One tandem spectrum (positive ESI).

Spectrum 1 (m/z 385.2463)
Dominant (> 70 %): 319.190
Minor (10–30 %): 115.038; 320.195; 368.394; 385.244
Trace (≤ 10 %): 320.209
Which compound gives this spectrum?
Fragments with one fitting formula: 115.038 C5H7O3+. Formula candidates: C23H33N2O3+, score 0.30. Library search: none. Retention time: 5.6 min.

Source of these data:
Organism or sample type: Homo sapiens
This injection: material: plasma
Data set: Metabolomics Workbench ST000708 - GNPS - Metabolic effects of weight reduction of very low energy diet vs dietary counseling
